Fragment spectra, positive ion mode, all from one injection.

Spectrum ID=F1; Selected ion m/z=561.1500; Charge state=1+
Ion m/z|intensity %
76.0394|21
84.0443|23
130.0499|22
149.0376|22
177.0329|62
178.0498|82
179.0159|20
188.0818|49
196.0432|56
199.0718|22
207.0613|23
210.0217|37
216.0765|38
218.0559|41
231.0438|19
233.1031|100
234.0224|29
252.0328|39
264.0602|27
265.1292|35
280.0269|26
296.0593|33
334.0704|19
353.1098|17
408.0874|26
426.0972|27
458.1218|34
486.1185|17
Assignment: Losses from the precursor: C2H5NO2 to 486.1185. By mass alone: 130.0499 C5H8NO3+, 84.0443 C4H6NO+, 76.0394 C2H6NO2+. Often a marker: 84.0443 (glutamate or glutamine fragment); isomers are possible. Ranked ion formulas (unconfirmed): C21H29N4O12S+ (score 0.26, explains 100%). Retention 2.0 min.

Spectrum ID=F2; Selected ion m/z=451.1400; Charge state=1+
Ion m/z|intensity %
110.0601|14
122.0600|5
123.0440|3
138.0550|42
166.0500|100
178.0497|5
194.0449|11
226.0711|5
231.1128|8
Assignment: By mass alone: 138.0550 C7H8NO2+, 110.0601 C6H8NO+. Ranked ion formulas (unconfirmed): C26H19N4O4+ (score 0.26, explains 92%). Retention 1.9 min.

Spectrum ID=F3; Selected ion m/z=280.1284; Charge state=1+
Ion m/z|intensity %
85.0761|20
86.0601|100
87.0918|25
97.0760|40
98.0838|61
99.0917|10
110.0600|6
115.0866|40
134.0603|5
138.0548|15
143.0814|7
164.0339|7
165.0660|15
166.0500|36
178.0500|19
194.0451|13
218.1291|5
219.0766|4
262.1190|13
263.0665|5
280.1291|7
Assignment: Losses from the precursor: H2O to 262.1190. Ranked ion formulas (unconfirmed): C13H18N3O4+ (score 0.82, explains 97%). If right, neutral C13H17N3O4, [M+H]+. Under C13H18N3O4+: peaks explained: 262.1190 C13H16N3O3+, 219.0766 C11H11N2O3+, 218.1291 C12H16N3O+, 194.0451 C9H8NO4+, 178.0500 C9H8NO3+, 166.0500 C8H8NO3+, 165.0660 C8H9N2O2+, 164.0339 C8H6NO3+, 143.0814 C6H11N2O2+, 138.0548 C7H8NO2+, 134.0603 C8H8NO+, 115.0866 C5H11N2O+, 110.0600 C6H8NO+, 99.0917 C5H11N2+, 97.0760 C5H9N2+, 87.0918 C4H11N2+, 86.0601 C4H8NO+, 85.0761 C4H9N2+. Retention 1.9 min.

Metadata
Source: Zea mays, Bacillus subtilis
Instrument: Q-Exactive
Preparation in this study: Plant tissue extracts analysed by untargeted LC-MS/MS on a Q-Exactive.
Sample metadata: time: time point T3; material: sprout
Data set: Corn Time Laps II
